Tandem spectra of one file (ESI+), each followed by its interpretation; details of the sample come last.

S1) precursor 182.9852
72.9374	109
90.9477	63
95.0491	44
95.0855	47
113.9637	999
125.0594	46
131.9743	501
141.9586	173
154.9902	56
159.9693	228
Reads as iron adduct ion (FeC5H7N2O2+). A better scan would help confirm this. Estimated probability 0.92. Observed at 316 s.

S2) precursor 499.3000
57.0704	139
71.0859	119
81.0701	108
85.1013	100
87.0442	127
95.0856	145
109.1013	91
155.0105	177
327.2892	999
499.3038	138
A weak lead: LPG 17:0, C23H47O9P, [M+H]+. Estimated probability 0.64. Observed at 318 s.
Peak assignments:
  499.3038 C23H48O9P+ precursor
  327.2892 C20H39O3+ (loss of C3H9O6P)
  155.0105 C3H8O5P+
  109.1013 C8H13+
  95.0856 C7H11+
  87.0442 C4H7O2+
  85.1013 C6H13+
  81.0701 C6H9+
  71.0859 C5H11+
  57.0704 C4H9+

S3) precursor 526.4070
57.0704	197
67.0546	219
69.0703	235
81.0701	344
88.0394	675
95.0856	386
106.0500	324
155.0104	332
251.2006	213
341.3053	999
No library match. Ranked ion formulas (unconfirmed): C30H56NO6+ 0.20. Fragments with one fitting formula: 106.0500 C3H8NO3+, 95.0856 C7H11+, 88.0394 C3H6NO2+, 81.0701 C6H9+, 69.0703 C5H9+, 67.0546 C5H7+, 57.0704 C4H9+. Observed at 319 s.

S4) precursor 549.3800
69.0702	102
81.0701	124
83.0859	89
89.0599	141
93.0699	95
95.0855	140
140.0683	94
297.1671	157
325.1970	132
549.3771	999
Best ion formula, uncertain: C32H53O7+. Another ion of the same compound would help confirm this. Estimated probability 0.81. Observed at 319 s.
Peak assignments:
  549.3771 C32H53O7+ precursor
  95.0855 C7H11+
  93.0699 C7H9+
  83.0859 C6H11+
  81.0701 C6H9+
  69.0702 C5H9+

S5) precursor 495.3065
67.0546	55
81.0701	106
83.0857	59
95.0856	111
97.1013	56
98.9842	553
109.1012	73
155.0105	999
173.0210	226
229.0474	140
Likely formula C24H47O8P ([M+H]+, ion C24H48O8P+). Likely class: Glycerophospholipids. Estimated probability 0.99. Observed at 319 s.
Peak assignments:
  229.0474 C6H14O7P+
  173.0210 C3H10O6P+
  155.0105 C3H8O5P+
  109.1012 C8H13+
  98.9842 H4O4P+
  97.1013 C7H13+
  95.0856 C7H11+
  83.0857 C6H11+
  81.0701 C6H9+
  67.0546 C5H7+

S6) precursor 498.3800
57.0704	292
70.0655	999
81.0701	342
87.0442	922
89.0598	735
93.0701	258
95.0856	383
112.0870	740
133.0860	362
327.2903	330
Best ion formula, uncertain: C28H52NO6+. A better scan would help confirm this. Estimated probability 0.84. Observed at 320 s.
Peak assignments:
  327.2903 C20H39O3+ (loss of C8H13NO3)
  95.0856 C7H11+
  93.0701 C7H9+
  87.0442 C4H7O2+
  81.0701 C6H9+
  57.0704 C4H9+

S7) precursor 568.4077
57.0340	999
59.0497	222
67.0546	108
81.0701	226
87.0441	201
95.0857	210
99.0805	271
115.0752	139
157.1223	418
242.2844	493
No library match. Formula: undetermined. Fragments with one fitting formula: 95.0857 C7H11+, 87.0441 C4H7O2+, 81.0701 C6H9+, 67.0546 C5H7+, 59.0497 C3H7O+, 57.0340 C3H5O+. Observed at 320 s.

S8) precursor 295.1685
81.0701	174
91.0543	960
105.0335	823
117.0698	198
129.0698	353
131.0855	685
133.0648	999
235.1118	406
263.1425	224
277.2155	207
Likely formula C20H22O2 ([M+H]+, ion C20H23O2+). Estimated probability 0.90. Observed at 321 s.
Peak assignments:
  263.1425 C19H19O+ (loss of CH4O)
  235.1118 C17H15O+ (loss of C3H8O)
  133.0648 C9H9O+ (loss of C11H14O)
  131.0855 C10H11+ (loss of C10H12O2)
  129.0698 C10H9+ (loss of C10H14O2)
  117.0698 C9H9+ (loss of C11H14O2)
  105.0335 C7H5O+ (loss of C13H18O)
  91.0543 C7H7+
  81.0701 C6H9+

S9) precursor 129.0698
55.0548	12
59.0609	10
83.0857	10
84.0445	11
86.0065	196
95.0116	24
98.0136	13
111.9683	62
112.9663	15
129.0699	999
Best ion formula, uncertain: C10H9+. Observed at 322 s.

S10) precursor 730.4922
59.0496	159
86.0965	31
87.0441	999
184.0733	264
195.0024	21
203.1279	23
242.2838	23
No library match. Ranked ion formulas (unconfirmed): C39H72NO9S+ 0.24. Fragments with one fitting formula: 87.0441 C4H7O2+, 59.0496 C3H7O+. Observed at 323 s.

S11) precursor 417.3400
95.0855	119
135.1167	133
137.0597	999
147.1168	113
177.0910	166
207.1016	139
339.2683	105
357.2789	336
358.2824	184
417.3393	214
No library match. Formula: undetermined. Fragments with one fitting formula: 147.1168 C11H15+, 135.1167 C10H15+, 95.0855 C7H11+. Observed at 325 s.

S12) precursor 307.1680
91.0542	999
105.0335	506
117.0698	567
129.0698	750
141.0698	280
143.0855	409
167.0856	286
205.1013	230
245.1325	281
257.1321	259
Likely formula C21H22O2 ([M+H]+, ion C21H23O2+). Estimated probability 0.75. Observed at 327 s.
Peak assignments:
  257.1321 C20H17+ (loss of CH6O2)
  245.1325 C19H17+ (loss of C2H6O2)
  205.1013 C16H13+ (loss of C5H10O2)
  167.0856 C13H11+ (loss of C8H12O2)
  143.0855 C11H11+ (loss of C10H12O2)
  141.0698 C11H9+ (loss of C10H14O2)
  129.0698 C10H9+ (loss of C11H14O2)
  117.0698 C9H9+ (loss of C12H14O2)
  105.0335 C7H5O+
  91.0542 C7H7+

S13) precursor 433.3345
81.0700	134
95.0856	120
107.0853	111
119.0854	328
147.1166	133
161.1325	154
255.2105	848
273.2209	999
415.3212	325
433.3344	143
[M+H]+ of C27H44O4; a weak lead is Barbourgenin, CC1C2C(CC3C4CCC5CC(O)CCC5(C)C4CCC32C)OC12CCC(CO)CO2 or something close to it. Estimated probability 0.50. Observed at 327 s.
Peak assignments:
  433.3344 C27H45O4+ precursor
  415.3212 C27H43O3+ (loss of H2O)
  273.2209 C19H29O+ (loss of C8H16O3)
  255.2105 C19H27+ (loss of C8H18O4)
  161.1325 C12H17+
  147.1166 C11H15+
  119.0854 C9H11+
  107.0853 C8H11+
  95.0856 C7H11+
  81.0700 C6H9+

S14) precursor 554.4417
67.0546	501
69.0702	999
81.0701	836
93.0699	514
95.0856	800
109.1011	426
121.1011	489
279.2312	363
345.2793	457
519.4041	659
Likely formula C32H56O6 ([M+NH4]+, ion C32H60NO6+). Estimated probability 0.89. Observed at 329 s.
Peak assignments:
  519.4041 C32H55O5+ (loss of H2O + NH3)
  279.2312 C18H31O2+
  121.1011 C9H13+
  109.1011 C8H13+
  95.0856 C7H11+
  93.0699 C7H9+
  81.0701 C6H9+
  69.0702 C5H9+
  67.0546 C5H7+

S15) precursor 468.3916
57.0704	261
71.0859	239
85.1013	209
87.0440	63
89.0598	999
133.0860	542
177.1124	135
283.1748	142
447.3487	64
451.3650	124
[M+NH4]+ of C24H50O7; a weak lead is Hexaethylene glycol monododecyl ether, CCCCCCCCCCCCOCCOCCOCCOCCOCCOCCO or something close to it. Likely class: Organooxygen compounds. Estimated probability 0.56. Observed at 329 s.
Chance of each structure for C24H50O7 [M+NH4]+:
  Hexaethylene glycol monododecyl ether, CCCCCCCCCCCCOCCOCCOCCOCCOCCOCCO 0.56
  not listed 0.44
Peak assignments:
  451.3650 C24H51O7+ (loss of NH3)
  283.1748 C12H27O7+ (loss of C12H27N)
  87.0440 C4H7O2+
  85.1013 C6H13+
  71.0859 C5H11+
  57.0704 C4H9+

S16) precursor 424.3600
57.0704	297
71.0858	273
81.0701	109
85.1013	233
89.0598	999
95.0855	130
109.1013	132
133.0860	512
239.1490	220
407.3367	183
[M+NH4]+ of C22H46O6; a weak lead is Laureth-5, CCCCCCCCCCCCOCCOCCOCCOCCOCCO or something close to it. Likely class: Organooxygen compounds. Estimated probability 0.66. Observed at 330 s.
Chance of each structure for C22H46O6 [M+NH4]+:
  Laureth-5, CCCCCCCCCCCCOCCOCCOCCOCCOCCO 0.66
  CCCCCC(C)CCCCCOCCOCCOCCOCCOCCO 0.07
  CCCCCCCCC(C)CCOCCOCCOCCOCCOCCO 0.06
  CCCCCCC(C)CCCCOCCOCCOCCOCCOCCO 0.03
  not listed 0.18
Peak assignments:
  407.3367 C22H47O6+ (loss of NH3)
  239.1490 C10H23O6+ (loss of C12H27N)
  109.1013 C8H13+
  95.0855 C7H11+
  85.1013 C6H13+
  81.0701 C6H9+
  71.0858 C5H11+
  57.0704 C4H9+

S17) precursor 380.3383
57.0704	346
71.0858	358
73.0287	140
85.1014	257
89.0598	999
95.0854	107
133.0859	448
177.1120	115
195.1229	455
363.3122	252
Likely 3,6,9,12-Tetraoxatetracosan-1-ol, CCCCCCCCCCCCOCCOCCOCCOCCO or a close isomer (C20H42O5, [M+NH4]+). Likely class: Organooxygen compounds. Estimated probability 0.77. Observed at 331 s.
Chance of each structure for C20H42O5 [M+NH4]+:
  3,6,9,12-Tetraoxatetracosan-1-ol, CCCCCCCCCCCCOCCOCCOCCOCCO 0.77
  2-[2-[2-[2-(5-methylundecoxy)ethoxy]ethoxy]ethoxy]ethanol, CCCCCCC(C)CCCCOCCOCCOCCOCCO 0.05
  not listed 0.18
Peak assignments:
  363.3122 C20H43O5+ (loss of NH3)
  195.1229 C8H19O5+ (loss of C12H27N)
  95.0854 C7H11+
  85.1014 C6H13+
  73.0287 C3H5O2+
  71.0858 C5H11+
  57.0704 C4H9+

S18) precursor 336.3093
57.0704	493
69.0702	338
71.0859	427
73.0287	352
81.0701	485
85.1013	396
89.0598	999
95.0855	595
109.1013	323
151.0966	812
Likely Triethylene Glycol Monododecyl Ether, CCCCCCCCCCCCOCCOCCOCCO or a close isomer (C18H38O4, [M+NH4]+). Estimated probability 0.72. Observed at 332 s.
Chance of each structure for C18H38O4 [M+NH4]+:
  Triethylene Glycol Monododecyl Ether, CCCCCCCCCCCCOCCOCCOCCO 0.44
  not listed 0.56
Peak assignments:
  151.0966 C6H15O4+ (loss of C12H27N)
  109.1013 C8H13+
  95.0855 C7H11+
  85.1013 C6H13+
  81.0701 C6H9+
  73.0287 C3H5O2+
  71.0859 C5H11+
  69.0702 C5H9+
  57.0704 C4H9+

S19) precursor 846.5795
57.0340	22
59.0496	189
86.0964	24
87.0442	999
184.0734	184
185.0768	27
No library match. Formula: undetermined. Fragments with one fitting formula: 87.0442 C4H7O2+, 59.0496 C3H7O+. Observed at 332 s.

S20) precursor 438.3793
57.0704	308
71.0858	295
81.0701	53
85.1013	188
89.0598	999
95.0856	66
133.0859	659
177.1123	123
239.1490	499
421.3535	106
Likely formula C23H48O6 ([M+NH4]+, ion C23H52NO6+). Likely class: Organooxygen compounds. Estimated probability 0.86. Observed at 333 s.
Chance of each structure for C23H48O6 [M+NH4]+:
  2-[2-[2-[2-(2-tridecoxyethoxy)ethoxy]ethoxy]ethoxy]ethanol, CCCCCCCCCCCCCOCCOCCOCCOCCOCCO 0.13
  CCCCCCCCCCCC(C)OCCOCCOCCOCCOCCO (in silico) 0.08
  CCCCCCCC(CCCCC)OCCOCCOCCOCCOCCO 0.03
  not listed 0.76
Peak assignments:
  421.3535 C23H49O6+ (loss of NH3)
  239.1490 C10H23O6+ (loss of C13H29N)
  95.0856 C7H11+
  85.1013 C6H13+
  81.0701 C6H9+
  71.0858 C5H11+
  57.0704 C4H9+

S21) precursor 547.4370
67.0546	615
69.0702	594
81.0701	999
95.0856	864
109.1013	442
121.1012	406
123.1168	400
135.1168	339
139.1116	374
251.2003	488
Best ion formula, uncertain: C34H59O5+. Observed at 333 s.
Peak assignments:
  251.2003 C16H27O2+
  139.1116 C9H15O+
  135.1168 C10H15+
  123.1168 C9H15+
  121.1012 C9H13+
  109.1013 C8H13+
  95.0856 C7H11+
  81.0701 C6H9+
  69.0702 C5H9+
  67.0546 C5H7+

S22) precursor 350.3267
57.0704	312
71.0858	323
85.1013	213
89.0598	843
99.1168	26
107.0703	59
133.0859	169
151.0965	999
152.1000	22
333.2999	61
[M+NH4]+ of C19H40O4; a weak lead is 2-[2-(2-tridecoxyethoxy)ethoxy]ethanol, CCCCCCCCCCCCCOCCOCCOCCO or something close to it. Likely class: Organooxygen compounds. Estimated probability 0.59. Observed at 333 s.
Chance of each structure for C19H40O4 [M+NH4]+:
  2-[2-(2-tridecoxyethoxy)ethoxy]ethanol, CCCCCCCCCCCCCOCCOCCOCCO 0.59
  2-[2-[2-(11-methyldodecoxy)ethoxy]ethoxy]ethanol, CC(C)CCCCCCCCCCOCCOCCOCCO 0.07
  not listed 0.34
Peak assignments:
  333.2999 C19H41O4+ (loss of NH3)
  151.0965 C6H15O4+ (loss of C13H29N)
  107.0703 C4H11O3+
  85.1013 C6H13+
  71.0858 C5H11+
  57.0704 C4H9+

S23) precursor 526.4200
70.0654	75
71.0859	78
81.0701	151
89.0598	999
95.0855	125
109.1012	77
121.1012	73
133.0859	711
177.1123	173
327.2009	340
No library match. Formula: undetermined. Fragments with one fitting formula: 121.1012 C9H13+, 109.1012 C8H13+, 95.0855 C7H11+, 89.0598 C4H9O2+, 81.0701 C6H9+, 71.0859 C5H11+, 70.0654 C4H8N+. Observed at 334 s.

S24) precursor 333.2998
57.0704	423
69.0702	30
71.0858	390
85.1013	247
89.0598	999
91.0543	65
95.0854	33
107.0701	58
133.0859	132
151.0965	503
[M+H]+ of C19H40O4; a weak lead is 2-[2-(2-tridecoxyethoxy)ethoxy]ethanol, CCCCCCCCCCCCCOCCOCCOCCO or something close to it. Likely class: Organooxygen compounds. Estimated probability 0.64. Observed at 334 s.
Chance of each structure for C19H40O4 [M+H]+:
  2-[2-(2-tridecoxyethoxy)ethoxy]ethanol, CCCCCCCCCCCCCOCCOCCOCCO 0.64
  2-[2-[2-(11-methyldodecoxy)ethoxy]ethoxy]ethanol, CC(C)CCCCCCCCCCOCCOCCOCCO 0.04
  not listed 0.32
Peak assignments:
  151.0965 C6H15O4+ (loss of C13H26)
  107.0701 C4H11O3+
  91.0543 C7H7+
  85.1013 C6H13+
  71.0858 C5H11+
  57.0704 C4H9+

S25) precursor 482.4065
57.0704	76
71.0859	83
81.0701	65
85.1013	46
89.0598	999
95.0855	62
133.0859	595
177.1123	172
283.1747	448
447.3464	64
Likely formula C25H52O7 ([M+NH4]+, ion C25H56NO7+). Estimated probability 0.84. Observed at 334 s.
Chance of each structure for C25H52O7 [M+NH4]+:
  CCCCCCCCCCCCCOCCOCCOCCOCCOCCOCCO 0.13
  CCCCCCCCCCCC(C)OCCOCCOCCOCCOCCOCCO (in silico) 0.07
  not listed 0.80
Peak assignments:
  283.1747 C12H27O7+ (loss of C13H29N)
  95.0855 C7H11+
  85.1013 C6H13+
  81.0701 C6H9+
  71.0859 C5H11+
  57.0704 C4H9+

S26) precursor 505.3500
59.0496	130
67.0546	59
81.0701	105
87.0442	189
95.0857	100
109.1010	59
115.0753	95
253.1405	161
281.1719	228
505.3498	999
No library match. Formula: undetermined. Fragments with one fitting formula: 109.1010 C8H13+, 95.0857 C7H11+, 87.0442 C4H7O2+, 81.0701 C6H9+, 67.0546 C5H7+, 59.0496 C3H7O+. Observed at 336 s.

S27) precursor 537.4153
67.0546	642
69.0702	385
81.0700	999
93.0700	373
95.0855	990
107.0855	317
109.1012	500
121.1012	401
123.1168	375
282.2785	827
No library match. Ranked ion formulas (unconfirmed): C33H53N4O2+ 0.12. Fragments with one fitting formula: 123.1168 C9H15+, 121.1012 C9H13+, 109.1012 C8H13+, 107.0855 C8H11+, 95.0855 C7H11+, 93.0700 C7H9+, 81.0700 C6H9+, 69.0702 C5H9+, 67.0546 C5H7+. Observed at 337 s.

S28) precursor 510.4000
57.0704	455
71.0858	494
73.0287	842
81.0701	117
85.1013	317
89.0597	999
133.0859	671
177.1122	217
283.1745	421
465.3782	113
Likely formula C26H52O8 ([M+NH4]+, ion C26H56NO8+). Estimated probability 0.89. Observed at 339 s.
Chance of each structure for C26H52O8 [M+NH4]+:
  CCCCCCCCCCCCCC(=O)OCCOCCOCCOCCOCCOCCO 0.35
  CCCCCCCCCCCCCOCCOCCOCCOCCOCCOCCC(=O)O 0.06
  not listed 0.59
Peak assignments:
  465.3782 C25H53O7+ (loss of CH3NO)
  283.1745 C12H27O7+
  177.1122 C8H17O4+
  133.0859 C6H13O3+
  89.0597 C4H9O2+
  85.1013 C6H13+
  81.0701 C6H9+
  73.0287 C3H5O2+
  71.0858 C5H11+
  57.0704 C4H9+

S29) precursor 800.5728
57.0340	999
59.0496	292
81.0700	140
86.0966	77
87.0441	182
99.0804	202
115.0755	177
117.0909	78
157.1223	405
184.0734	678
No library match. Formula: undetermined. Fragments with one fitting formula: 87.0441 C4H7O2+, 86.0966 C5H12N+, 81.0700 C6H9+, 59.0496 C3H7O+, 57.0340 C3H5O+. Observed at 339 s.

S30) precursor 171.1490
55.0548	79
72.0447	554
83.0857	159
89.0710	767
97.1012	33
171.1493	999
Likely formula C9H18N2O ([M+H]+, ion C9H19N2O+). Estimated probability 0.90. Observed at 339 s.
Chance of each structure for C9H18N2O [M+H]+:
  3-Cyclohexyl-1,1-dimethylurea, CN(C)C(=O)NC1CCCCC1 0.28
  not listed 0.72
Peak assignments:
  171.1493 C9H19N2O+ precursor
  97.1012 C7H13+ (loss of C2H6N2O)
  89.0710 C3H9N2O+ (loss of C6H10)
  83.0857 C6H11+ (loss of C3H8N2O)
  72.0447 C3H6NO+ (loss of C6H13N)
  55.0548 C4H7+ (loss of C5H12N2O)

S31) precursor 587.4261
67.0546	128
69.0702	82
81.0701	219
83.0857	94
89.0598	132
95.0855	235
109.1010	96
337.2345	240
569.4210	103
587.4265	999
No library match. Ranked ion formulas (unconfirmed): C31H59N2O8+ 0.31. Fragments with one fitting formula: 109.1010 C8H13+, 95.0855 C7H11+, 89.0598 C4H9O2+, 83.0857 C6H11+, 81.0701 C6H9+, 69.0702 C5H9+, 67.0546 C5H7+. Observed at 340 s.

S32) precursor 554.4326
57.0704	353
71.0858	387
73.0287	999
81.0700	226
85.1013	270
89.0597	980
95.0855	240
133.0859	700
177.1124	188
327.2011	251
Best ion formula, uncertain: C29H61O9+. What was isolated is the M+1 isotope of that ion. Estimated probability 0.62. Observed at 340 s.

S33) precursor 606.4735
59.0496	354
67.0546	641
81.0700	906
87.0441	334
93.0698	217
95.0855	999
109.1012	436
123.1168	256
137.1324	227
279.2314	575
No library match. Formula: undetermined. Fragments with one fitting formula: 137.1324 C10H17+, 123.1168 C9H15+, 109.1012 C8H13+, 95.0855 C7H11+, 93.0698 C7H9+, 87.0441 C4H7O2+, 81.0700 C6H9+, 67.0546 C5H7+, 59.0496 C3H7O+. Observed at 341 s.

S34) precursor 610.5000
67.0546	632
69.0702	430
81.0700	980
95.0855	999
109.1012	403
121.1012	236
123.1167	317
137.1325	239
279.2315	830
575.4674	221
A weak lead: FA 36:4;O4, C36H64O6, [M+NH4]+. Estimated probability 0.51. Observed at 341 s.
Peak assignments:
  575.4674 C36H63O5+ (loss of H2O + NH3)
  279.2315 C18H31O2+
  137.1325 C10H17+
  123.1167 C9H15+
  121.1012 C9H13+
  109.1012 C8H13+
  95.0855 C7H11+
  81.0700 C6H9+
  69.0702 C5H9+
  67.0546 C5H7+

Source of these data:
MS platform: Q Exactive
Study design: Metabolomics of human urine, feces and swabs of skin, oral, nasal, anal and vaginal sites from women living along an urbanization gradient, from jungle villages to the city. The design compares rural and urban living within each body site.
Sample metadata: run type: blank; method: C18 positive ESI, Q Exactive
Project: Amerindians UrbanizationGradient
